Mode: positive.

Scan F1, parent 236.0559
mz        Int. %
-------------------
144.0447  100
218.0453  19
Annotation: Ion C11H10NO5+, likely [M+H]+ of C11H9NO5; structure open. RT = 5.1 min.
Fragment ions: 144.0447 C9H6NO+; 218.0453 C11H8NO4+

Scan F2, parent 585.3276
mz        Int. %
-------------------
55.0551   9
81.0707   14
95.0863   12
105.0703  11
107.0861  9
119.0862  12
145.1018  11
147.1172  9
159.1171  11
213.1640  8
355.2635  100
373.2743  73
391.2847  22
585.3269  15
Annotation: The ion is C30H49O11+. RT = 6.2 min

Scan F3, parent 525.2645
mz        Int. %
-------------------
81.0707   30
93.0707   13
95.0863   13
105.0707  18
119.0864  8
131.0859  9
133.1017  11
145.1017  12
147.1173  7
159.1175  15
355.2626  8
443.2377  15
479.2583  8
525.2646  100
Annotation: Ranked ion formulas (unconfirmed): C34H37O5+ (score 0.67, explains 87%); C26H41N2O7S+ (score 0.27, explains 96%). If C34H37O5+: assigned ions: 443.2377 C33H31O+, 159.1175 C12H15+, 147.1173 C11H15+, 145.1017 C11H13+, 133.1017 C10H13+, 131.0859 C10H11+, 119.0864 C9H11+, 105.0707 C8H9+, 95.0863 C7H11+, 93.0707 C7H9+, 81.0707 C6H9+. RT = 6.4 min

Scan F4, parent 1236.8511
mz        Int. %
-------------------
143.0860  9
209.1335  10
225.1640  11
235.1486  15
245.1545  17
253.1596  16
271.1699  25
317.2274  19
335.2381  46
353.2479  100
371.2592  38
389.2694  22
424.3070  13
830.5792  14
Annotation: Small ions: 143.0860 C11H11+. RT = 6.6 min

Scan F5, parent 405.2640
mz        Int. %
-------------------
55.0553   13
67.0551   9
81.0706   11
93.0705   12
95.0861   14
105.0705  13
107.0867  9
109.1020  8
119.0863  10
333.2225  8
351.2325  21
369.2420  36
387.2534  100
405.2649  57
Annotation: Ion C24H37O5+, likely [M+H]+ of C24H36O5; structure open. RT = 6.4 min

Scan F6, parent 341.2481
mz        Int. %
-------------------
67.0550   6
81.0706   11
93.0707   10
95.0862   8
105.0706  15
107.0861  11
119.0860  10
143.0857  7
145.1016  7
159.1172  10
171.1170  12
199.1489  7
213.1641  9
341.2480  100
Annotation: Ion C23H33O2+, likely [M+H-2H2O]+ of C23H36O4; structure open. Likely class: Steroids and steroid derivatives. RT = 6.5 min.
Fragment ions: 67.0550 C5H7+; 81.0706 C6H9+; 93.0707 C7H9+; 95.0862 C7H11+; 105.0706 C8H9+; 107.0861 C8H11+; 119.0860 C9H11+; 143.0857 C11H11+; 145.1016 C11H13+; 159.1172 C12H15+; 171.1170 C13H15+; 199.1489 C15H19+; 213.1641 C16H21+; 341.2480 C23H33O2+ precursor
Possible structures for C23H36O4 [M+H-2H2O]+ (probability): CC(CC(=O)O)C1CCC2C3C=CC4CC(O)CCC4(C)C3CC(O)C12C (8%); CC(CC(=O)O)C1C=CC2C3C(O)CC4CC(O)CCC4(C)C3CCC12C (in silico) (3%); other (89%)

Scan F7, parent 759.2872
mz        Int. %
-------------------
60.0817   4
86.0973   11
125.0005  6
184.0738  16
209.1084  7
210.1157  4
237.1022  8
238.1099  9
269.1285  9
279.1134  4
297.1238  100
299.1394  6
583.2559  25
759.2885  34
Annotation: Mass differences fit C6H8O6 to 583.2559. Small ions: 86.0973 C5H12N+. RT = 6.2 min

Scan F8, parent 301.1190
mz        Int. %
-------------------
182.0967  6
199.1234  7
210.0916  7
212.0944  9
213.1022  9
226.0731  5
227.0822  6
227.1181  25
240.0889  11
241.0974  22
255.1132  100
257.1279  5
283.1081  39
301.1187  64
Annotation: Ion C16H17N2O4+, likely [M+H]+ of C16H16N2O4; structure open. RT = 5.4 min.
Fragment ions: 182.0967 C13H12N+; 199.1234 C13H15N2+; 210.0916 C14H12NO+; 227.0822 C13H11N2O2+; 255.1132 C15H15N2O2+; 301.1187 C16H17N2O4+ precursor

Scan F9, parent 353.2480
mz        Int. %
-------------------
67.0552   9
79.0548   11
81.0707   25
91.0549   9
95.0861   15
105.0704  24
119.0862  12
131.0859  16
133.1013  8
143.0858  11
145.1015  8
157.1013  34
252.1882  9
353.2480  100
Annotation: Ion C24H33O2+, likely [M+H-2H2O]+ of C24H36O4; structure open. Likely class: Steroids and steroid derivatives. RT = 5.7 min.
Fragment ions: 67.0552 C5H7+; 79.0548 C6H7+; 81.0707 C6H9+; 91.0549 C7H7+; 95.0861 C7H11+; 105.0704 C8H9+; 119.0862 C9H11+; 131.0859 C10H11+; 133.1013 C10H13+; 143.0858 C11H11+; 145.1015 C11H13+; 157.1013 C12H13+; 252.1882 C19H24+•; 353.2480 C24H33O2+ precursor
Possible structures for C24H36O4 [M+H-2H2O]+ (probability): CC(CCC(=O)O)C1CCC2C3C(O)C=C4CC(O)C=CC4(C)C3CCC12C (in silico) (14%); 1alpha-Hydroxy-25,26,27-trinorvitamin D3 24-carboxylic acid, C=C1C(=CC=C2CCCC3(C)C2CCC3C(C)CCC(=O)O)CC(O)CC1O (6%); other (80%)

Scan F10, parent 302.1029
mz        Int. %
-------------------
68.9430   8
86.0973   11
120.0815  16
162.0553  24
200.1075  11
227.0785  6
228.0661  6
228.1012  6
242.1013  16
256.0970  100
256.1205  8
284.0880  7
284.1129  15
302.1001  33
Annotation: The ion is C16H16NO5+. This ion alone may not settle the call. RT = 5.3 min

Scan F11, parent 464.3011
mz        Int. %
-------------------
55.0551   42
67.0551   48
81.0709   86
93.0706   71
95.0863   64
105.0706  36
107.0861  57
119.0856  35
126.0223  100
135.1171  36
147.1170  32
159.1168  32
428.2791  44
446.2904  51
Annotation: Tentative composition C26H42NO6+. This spectrum alone may not be enough to confirm it. RT = 5.9 min.
Fragment ions: 55.0551 C4H7+; 67.0551 C5H7+; 81.0709 C6H9+; 93.0706 C7H9+; 95.0863 C7H11+; 105.0706 C8H9+; 107.0861 C8H11+; 119.0856 C9H11+; 135.1171 C10H15+; 147.1170 C11H15+; 159.1168 C12H15+

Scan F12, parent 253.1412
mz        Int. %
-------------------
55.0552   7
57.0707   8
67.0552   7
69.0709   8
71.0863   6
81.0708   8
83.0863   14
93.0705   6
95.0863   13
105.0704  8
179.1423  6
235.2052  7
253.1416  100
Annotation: Tentative composition C12H22NaO4+. RT = 6.4 min.
Fragment ions: 55.0552 C4H7+; 57.0707 C4H9+; 67.0552 C5H7+; 69.0709 C5H9+; 71.0863 C5H11+; 81.0708 C6H9+; 83.0863 C6H11+; 93.0705 C7H9+; 95.0863 C7H11+; 105.0704 C8H9+; 179.1423 C10H20NaO+; 253.1416 C12H22NaO4+ precursor
Possible structures for C12H22O4 [M+Na]+ (probability): 10-ethoxy-10-oxodecanoic acid, CCOC(=O)CCCCCCCCC(=O)O (28%); 10-acetoxydecanoic acid, CC(=O)OCCCCCCCCCC(=O)O (4%); other (68%)

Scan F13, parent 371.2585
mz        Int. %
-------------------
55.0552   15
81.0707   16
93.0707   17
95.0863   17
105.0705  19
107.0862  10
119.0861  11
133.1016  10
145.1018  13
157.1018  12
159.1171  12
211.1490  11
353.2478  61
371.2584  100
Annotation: Ion C24H35O3+, likely [M+H-2H2O]+ of C24H38O5; structure open. RT = 5.7 min.
Fragment ions: 55.0552 C4H7+; 81.0707 C6H9+; 93.0707 C7H9+; 95.0863 C7H11+; 105.0705 C8H9+; 107.0862 C8H11+; 119.0861 C9H11+; 133.1016 C10H13+; 145.1018 C11H13+; 157.1018 C12H13+; 159.1171 C12H15+; 211.1490 C16H19+; 371.2584 C24H35O3+ precursor
Possible structures for C24H38O5 [M+H-2H2O]+ (probability): CC(CCC(=O)O)C1CCC2C3=C(CC(O)C21C)C1(C)CCC(O)CC1CC3O (10%); other (90%)

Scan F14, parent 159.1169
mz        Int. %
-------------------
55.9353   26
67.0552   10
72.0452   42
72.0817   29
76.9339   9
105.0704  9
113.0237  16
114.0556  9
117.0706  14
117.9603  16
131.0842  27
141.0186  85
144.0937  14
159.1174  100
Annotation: Tentative composition C12H15+. May be an in-source fragment. Much of the strong signal is not assigned to this ion. RT = 6.4 min

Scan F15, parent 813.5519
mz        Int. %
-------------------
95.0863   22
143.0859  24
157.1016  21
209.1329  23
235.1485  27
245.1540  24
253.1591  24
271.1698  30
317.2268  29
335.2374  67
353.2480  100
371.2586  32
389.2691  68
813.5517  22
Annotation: The ion is C48H77O10+. RT = 6.6 min

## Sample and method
Organism: Mus musculus domesticus
Acquired on: Q Exactive
Sample metadata: material: serum
Data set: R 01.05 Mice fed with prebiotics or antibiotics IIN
